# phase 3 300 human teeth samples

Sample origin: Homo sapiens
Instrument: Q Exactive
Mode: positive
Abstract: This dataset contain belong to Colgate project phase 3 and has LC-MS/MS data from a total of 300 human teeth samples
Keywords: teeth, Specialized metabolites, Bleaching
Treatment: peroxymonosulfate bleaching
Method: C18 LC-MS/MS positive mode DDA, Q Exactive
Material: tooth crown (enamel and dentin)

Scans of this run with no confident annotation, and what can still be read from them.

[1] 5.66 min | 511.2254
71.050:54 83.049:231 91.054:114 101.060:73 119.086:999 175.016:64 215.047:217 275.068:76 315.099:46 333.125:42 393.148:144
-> Tentative composition C29H36O6P+.
Candidates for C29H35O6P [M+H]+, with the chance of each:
CC(C)(c1ccccc1)c1ccc(OP2(=O)OCC(CO)(CO)CO2)c(C(C)(C)c2ccccc2)c1 (in silico), p=0.10
not listed, p=0.90
Fragment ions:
m/z 393.148 C20H26O6P+
m/z 333.125 C18H22O4P+
m/z 315.099 C14H20O6P+
m/z 275.068 C11H16O6P+
m/z 215.047 C9H12O4P+
m/z 175.016 C6H8O4P+
m/z 119.086 C9H11+
m/z 101.060 C5H9O2+
m/z 91.054 C7H7+
m/z 83.049 C5H7O+
m/z 71.050 C4H7O+

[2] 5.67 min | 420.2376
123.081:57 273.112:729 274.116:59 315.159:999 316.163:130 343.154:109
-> Candidate ion formulas, none certain: C23H34NO6+, score 0.33.

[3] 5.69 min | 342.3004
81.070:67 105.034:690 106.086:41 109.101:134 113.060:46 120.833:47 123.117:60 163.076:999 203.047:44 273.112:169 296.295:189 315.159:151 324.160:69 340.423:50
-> Ion C20H40NO3+, likely [M+H]+ of C20H39NO3; structure open.

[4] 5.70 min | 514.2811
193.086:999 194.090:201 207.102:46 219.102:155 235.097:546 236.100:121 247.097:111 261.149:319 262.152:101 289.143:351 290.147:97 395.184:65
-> Tentative composition C29H40NO7+.
Fragment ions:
m/z 289.143 C17H21O4+
m/z 261.149 C16H21O3+
m/z 247.097 C14H15O4+
m/z 235.097 C13H15O4+
m/z 219.102 C13H15O3+
m/z 207.102 C12H15O3+
m/z 193.086 C11H13O3+

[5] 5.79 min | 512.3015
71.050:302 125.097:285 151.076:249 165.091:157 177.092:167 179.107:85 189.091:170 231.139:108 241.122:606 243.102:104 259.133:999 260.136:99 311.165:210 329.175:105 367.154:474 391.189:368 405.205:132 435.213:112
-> Tentative composition C30H42NO6+. A better scan would help confirm this.
Fragment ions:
m/z 367.154 C22H23O5+
m/z 329.175 C20H25O4+
m/z 311.165 C20H23O3+
m/z 259.133 C16H19O3+
m/z 243.102 C15H15O3+
m/z 241.122 C16H17O2+
m/z 231.139 C15H19O2+
m/z 189.091 C12H13O2+
m/z 179.107 C11H15O2+
m/z 177.092 C11H13O2+
m/z 165.091 C10H13O2+
m/z 151.076 C9H11O2+
m/z 125.097 C8H13O+
m/z 71.050 C4H7O+

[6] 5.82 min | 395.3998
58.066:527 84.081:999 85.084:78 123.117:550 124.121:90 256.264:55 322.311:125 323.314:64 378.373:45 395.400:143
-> [M+H]+ of C25H50N2O; probably N-(2,2,6,6-tetramethylpiperidin-4-yl)hexadecanamide, CCCCCCCCCCCCCCCC(=O)NC1CC(C)(C)NC(C)(C)C1 or a near isomer.
Candidates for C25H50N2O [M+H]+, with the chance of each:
N-(2,2,6,6-tetramethylpiperidin-4-yl)hexadecanamide, CCCCCCCCCCCCCCCC(=O)NC1CC(C)(C)NC(C)(C)C1, p=0.70
not listed, p=0.30
Fragment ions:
m/z 395.400 precursor
m/z 378.373 C25H48NO+
m/z 322.311 C21H40NO+
m/z 256.264 C16H34NO+
m/z 123.117 C9H15+
m/z 84.081 C5H10N+
m/z 58.066 C3H8N+

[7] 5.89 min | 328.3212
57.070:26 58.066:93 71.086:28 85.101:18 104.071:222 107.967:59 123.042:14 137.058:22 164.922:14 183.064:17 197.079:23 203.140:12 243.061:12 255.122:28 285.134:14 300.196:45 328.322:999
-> Candidate ion formulas, none certain: C20H42NO2+, score 0.69. If right, neutral C20H41NO2, [M+H]+. If C20H42NO2+: peaks explained: 104.071 C4H10NO2+, 85.101 C6H13+, 71.086 C5H11+, 58.066 C3H8N+, 57.070 C4H9+.

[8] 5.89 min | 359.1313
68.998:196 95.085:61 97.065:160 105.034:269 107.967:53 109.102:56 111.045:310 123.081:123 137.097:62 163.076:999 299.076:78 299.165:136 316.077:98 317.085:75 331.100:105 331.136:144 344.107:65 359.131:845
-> Tentative composition C20H23O4S+.
Fragment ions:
m/z 359.131 precursor
m/z 331.100 C18H19O4S+
m/z 317.085 C17H17O4S+
m/z 299.165 C19H23O3+
m/z 163.076 C10H11O2+
m/z 137.097 C9H13O+
m/z 111.045 C6H7O2+
m/z 109.102 C8H13+
m/z 105.034 C7H5O+
m/z 97.065 C6H9O+
m/z 95.085 C7H11+
m/z 68.998 C3HO2+

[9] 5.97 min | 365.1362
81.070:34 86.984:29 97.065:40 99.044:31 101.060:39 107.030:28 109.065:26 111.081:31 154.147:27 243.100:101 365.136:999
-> Tentative composition C20H22NaO5+. A better scan would help confirm this.
Fragment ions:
m/z 365.136 precursor
m/z 243.100 C13H16NaO3+
m/z 111.081 C7H11O+
m/z 109.065 C7H9O+
m/z 101.060 C5H9O2+
m/z 99.044 C5H7O2+
m/z 97.065 C6H9O+
m/z 86.984 C4NaO+
m/z 81.070 C6H9+

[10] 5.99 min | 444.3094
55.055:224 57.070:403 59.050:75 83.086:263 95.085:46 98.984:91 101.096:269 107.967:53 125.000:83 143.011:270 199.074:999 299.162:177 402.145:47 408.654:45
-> Ion C20H47NO7P+, likely [M+NH4]+ of C20H43O7P; structure open.
Fragment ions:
m/z 299.162 C12H28O6P+
m/z 199.074 C6H16O5P+
m/z 143.011 C2H8O5P+
m/z 125.000 C2H6O4P+
m/z 101.096 C6H13O+
m/z 98.984 H4O4P+
m/z 95.085 C7H11+
m/z 83.086 C6H11+
m/z 59.050 C3H7O+
m/z 57.070 C4H9+
m/z 55.055 C4H7+

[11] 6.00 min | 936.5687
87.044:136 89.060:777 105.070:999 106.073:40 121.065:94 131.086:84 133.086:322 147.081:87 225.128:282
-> Tentative composition C50H82NO15+.
Fragment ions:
m/z 225.128 C16H17O+
m/z 147.081 C10H11O+
m/z 133.086 C6H13O3+
m/z 131.086 C10H11+
m/z 121.065 C8H9O+
m/z 105.070 C8H9+
m/z 89.060 C4H9O2+
m/z 87.044 C4H7O2+

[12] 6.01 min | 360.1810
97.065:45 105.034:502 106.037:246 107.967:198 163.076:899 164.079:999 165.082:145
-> Composition C20H26NO5+; not identified further. Some main peaks are unassigned, so the spectrum may be mixed.

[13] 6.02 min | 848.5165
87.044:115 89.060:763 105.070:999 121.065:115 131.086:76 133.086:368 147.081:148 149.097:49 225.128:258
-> Ion C46H74NO13+, likely [M+NH4]+ of C46H70O13; structure open.
Candidates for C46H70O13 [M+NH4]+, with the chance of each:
CC(OCCOCCOCCOCCOCCOCCOCCOCCOCCOCCOCCOCCOc1ccc(C(C)c2ccccc2)cc1)c1ccccc1 (in silico), p=0.11
not listed, p=0.89
Fragment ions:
m/z 225.128 C16H17O+
m/z 149.097 C10H13O+
m/z 147.081 C10H11O+
m/z 131.086 C10H11+
m/z 121.065 C8H9O+
m/z 105.070 C8H9+
m/z 87.044 C4H7O2+

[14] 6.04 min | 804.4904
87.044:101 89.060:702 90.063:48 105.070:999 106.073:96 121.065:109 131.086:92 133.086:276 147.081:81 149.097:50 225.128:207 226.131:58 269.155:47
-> Ion C44H70NO12+, likely [M+NH4]+ of C44H66O12; structure open.
Fragment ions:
m/z 269.155 C18H21O2+
m/z 225.128 C16H17O+
m/z 149.097 C10H13O+
m/z 147.081 C10H11O+
m/z 131.086 C10H11+
m/z 121.065 C8H9O+
m/z 105.070 C8H9+
m/z 87.044 C4H7O2+

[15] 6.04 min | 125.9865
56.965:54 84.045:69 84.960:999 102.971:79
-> Likely calcium adduct ion: CaC3H4NO2+.

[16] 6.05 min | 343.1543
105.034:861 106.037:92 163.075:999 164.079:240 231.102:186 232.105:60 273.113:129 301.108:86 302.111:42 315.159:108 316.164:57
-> Tentatively Di(propylene glycol) dibenzoate, CC(COCC(C)OC(=O)c1ccccc1)OC(=O)c1ccccc1 (C20H22O5, [M+H]+).
Candidates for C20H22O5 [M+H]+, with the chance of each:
Di(propylene glycol) dibenzoate, CC(COCC(C)OC(=O)c1ccccc1)OC(=O)c1ccccc1, p=0.58
2-(2-benzoyloxypropoxy)propyl benzoate, CC(COC(=O)c1ccccc1)OCC(C)OC(=O)c1ccccc1, p=0.11
3-(3-benzoyloxypropoxy)propyl benzoate, O=C(OCCCOCCCOC(=O)c1ccccc1)c1ccccc1, p=0.10
2-(1-benzoyloxypropan-2-yloxy)propyl benzoate, CC(COC(=O)c1ccccc1)OC(C)COC(=O)c1ccccc1, p=0.09
not listed, p=0.12
Fragment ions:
m/z 315.159 C19H23O4+
m/z 301.108 C17H17O5+
m/z 273.113 C16H17O4+
m/z 231.102 C14H15O3+
m/z 163.075 C10H11O2+
m/z 105.034 C7H5O+

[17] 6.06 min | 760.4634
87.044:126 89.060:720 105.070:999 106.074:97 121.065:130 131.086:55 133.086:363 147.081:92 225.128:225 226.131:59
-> Low-mass fragments fit 133.086 C6H13O3+, 131.086 C10H11+, 121.065 C8H9O+, 105.070 C8H9+, 89.060 C4H9O2+, 87.044 C4H7O2+.

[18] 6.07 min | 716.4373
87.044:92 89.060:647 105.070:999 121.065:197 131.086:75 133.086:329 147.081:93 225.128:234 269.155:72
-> Tentative composition C40H62NO10+.
Fragment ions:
m/z 269.155 C18H21O2+
m/z 225.128 C16H17O+
m/z 147.081 C10H11O+
m/z 131.086 C10H11+
m/z 121.065 C8H9O+
m/z 105.070 C8H9+
m/z 87.044 C4H7O2+

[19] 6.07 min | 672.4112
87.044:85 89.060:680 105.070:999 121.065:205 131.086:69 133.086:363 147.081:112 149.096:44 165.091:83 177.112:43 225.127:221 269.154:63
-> Candidate ion formulas, none certain: C38H58NO9+, score 0.74. If C38H58NO9+: fragment formulas: 269.154 C18H21O2+, 225.127 C16H17O+, 165.091 C10H13O2+, 149.096 C10H13O+, 147.081 C10H11O+, 131.086 C10H11+, 121.065 C8H9O+, 105.070 C8H9+, 87.044 C4H7O2+.

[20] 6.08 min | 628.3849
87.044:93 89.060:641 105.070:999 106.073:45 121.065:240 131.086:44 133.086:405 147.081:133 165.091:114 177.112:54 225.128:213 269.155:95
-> Tentative composition C36H54NO8+. A better scan would help confirm this.
Fragment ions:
m/z 269.155 C18H21O2+
m/z 225.128 C16H17O+
m/z 165.091 C10H13O2+
m/z 147.081 C10H11O+
m/z 131.086 C10H11+
m/z 121.065 C8H9O+
m/z 105.070 C8H9+
m/z 87.044 C4H7O2+

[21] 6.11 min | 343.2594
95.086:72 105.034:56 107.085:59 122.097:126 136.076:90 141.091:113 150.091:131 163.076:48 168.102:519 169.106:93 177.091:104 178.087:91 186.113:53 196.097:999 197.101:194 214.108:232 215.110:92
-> Ion C18H35N2O4+, likely [M+NH4]+ of C18H31NO4; structure open.
Fragment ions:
m/z 214.108 C10H16NO4+
m/z 186.113 C9H16NO3+
m/z 178.087 C10H12NO2+
m/z 177.091 C11H13O2+
m/z 168.102 C9H14NO2+
m/z 163.076 C10H11O2+
m/z 150.091 C9H12NO+
m/z 141.091 C8H13O2+
m/z 136.076 C8H10NO+
m/z 122.097 C8H12N+
m/z 107.085 C8H11+
m/z 105.034 C7H5O+
m/z 95.086 C7H11+

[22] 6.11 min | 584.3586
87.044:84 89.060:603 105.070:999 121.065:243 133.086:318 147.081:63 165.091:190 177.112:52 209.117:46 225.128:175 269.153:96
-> Candidate ion formulas, none certain: C34H50NO7+, score 0.76. If C34H50NO7+: fragments: 225.128 C16H17O+, 209.117 C12H17O3+, 165.091 C10H13O2+, 147.081 C10H11O+, 121.065 C8H9O+, 105.070 C8H9+, 87.044 C4H7O2+.

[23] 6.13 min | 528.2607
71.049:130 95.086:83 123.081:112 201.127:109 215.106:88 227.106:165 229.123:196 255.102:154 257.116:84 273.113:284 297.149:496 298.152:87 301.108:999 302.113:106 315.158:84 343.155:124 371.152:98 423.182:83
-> Low-mass fragments fit 95.086 C7H11+, 71.049 C4H7O+.

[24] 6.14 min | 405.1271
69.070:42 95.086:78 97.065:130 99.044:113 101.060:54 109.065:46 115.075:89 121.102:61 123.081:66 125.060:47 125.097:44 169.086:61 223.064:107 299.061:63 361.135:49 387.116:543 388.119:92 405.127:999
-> Losses from the precursor: H2O to 387.116. Candidate ion formulas, none certain: C23H21N2O3S+, score 0.59; C17H22N2NaO8+, score 0.23; C12H26N2O11P+, score 0.09. If right, neutral C23H20N2O3S, [M+H]+. If C23H21N2O3S+: fragment formulas: 387.116 C23H19N2O2S+, 169.086 C9H13O3+, 125.097 C8H13O+, 125.060 C7H9O2+, 121.102 C9H13+, 115.075 C6H11O2+, 109.065 C7H9O+, 101.060 C5H9O2+, 99.044 C5H7O2+, 97.065 C6H9O+, 95.086 C7H11+, 69.070 C5H9+.

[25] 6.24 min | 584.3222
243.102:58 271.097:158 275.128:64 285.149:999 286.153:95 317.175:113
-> Tentative composition C33H46NO8+.
Fragment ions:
m/z 317.175 C19H25O4+
m/z 285.149 C18H21O3+
m/z 275.128 C16H19O4+
m/z 271.097 C16H15O4+
m/z 243.102 C15H15O3+
